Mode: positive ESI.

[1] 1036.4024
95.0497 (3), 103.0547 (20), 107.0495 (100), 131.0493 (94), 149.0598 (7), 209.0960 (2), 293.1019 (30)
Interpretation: Tentatively CC(C)CC(CC(=O)OCc1ccc(OC2OC(CO)C(O)C(O)C2O)cc1)(OC1OC(CO)C(OC(=O)C=Cc2ccccc2)C(O)C1O)C(=O)OCc1ccc(OC2OC(CO)C(O)C(O)C2O)cc1 or a related isomer (C49H62O23, [M+NH4]+). Likely class: Organooxygen compounds. Energy setting: 27.5.
Peak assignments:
103.0547 = C8H7+
107.0495 = C7H7O+
131.0493 = C9H7O+
149.0598 = C9H9O2+
Structure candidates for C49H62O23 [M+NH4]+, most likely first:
CC(C)CC(CC(=O)OCc1ccc(OC2OC(CO)C(O)C(O)C2O)cc1)(OC1OC(CO)C(O)C(OC(=O)C=Cc2ccccc2)C1O)C(=O)OCc1ccc(OC2OC(CO)C(O)C(O)C2O)cc1: 0.18
CC(C)CC(CC(=O)OCc1ccc(OC2OC(CO)C(O)C(O)C2O)cc1)(OC1OC(CO)C(OC(=O)C=Cc2ccccc2)C(O)C1O)C(=O)OCc1ccc(OC2OC(CO)C(O)C(O)C2O)cc1: 0.08
CC(C)CC(CC(=O)OCc1ccc(OC2OC(CO)C(O)C(O)C2O)cc1)(OC1OC(COC(=O)C=Cc2ccccc2)C(O)C(O)C1O)C(=O)OCc1ccc(OC2OC(CO)C(O)C(O)C2O)cc1: 0.06
other: 0.68

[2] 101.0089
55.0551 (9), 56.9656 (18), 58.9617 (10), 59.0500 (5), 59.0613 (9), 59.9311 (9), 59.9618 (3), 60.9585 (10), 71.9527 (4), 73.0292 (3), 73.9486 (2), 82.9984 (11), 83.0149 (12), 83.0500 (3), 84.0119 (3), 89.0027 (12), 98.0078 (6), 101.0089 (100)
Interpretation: Losses from the precursor: H2O to 82.9984, C3H6 to 58.9617. Energy setting: 27.5.

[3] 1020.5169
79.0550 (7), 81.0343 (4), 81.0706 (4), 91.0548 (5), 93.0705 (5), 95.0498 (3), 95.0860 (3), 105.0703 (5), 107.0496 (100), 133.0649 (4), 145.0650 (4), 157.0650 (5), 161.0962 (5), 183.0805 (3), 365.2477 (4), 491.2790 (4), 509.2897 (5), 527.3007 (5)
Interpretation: Fragments with one fitting formula: 161.0962 C11H13O+, 107.0496 C7H7O+, 93.0705 C7H9+, 91.0548 C7H7+, 79.0550 C6H7+. Energy setting: 27.5.

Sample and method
Study organism: Bletilla striata
Acquired on: Q Exactive
Project: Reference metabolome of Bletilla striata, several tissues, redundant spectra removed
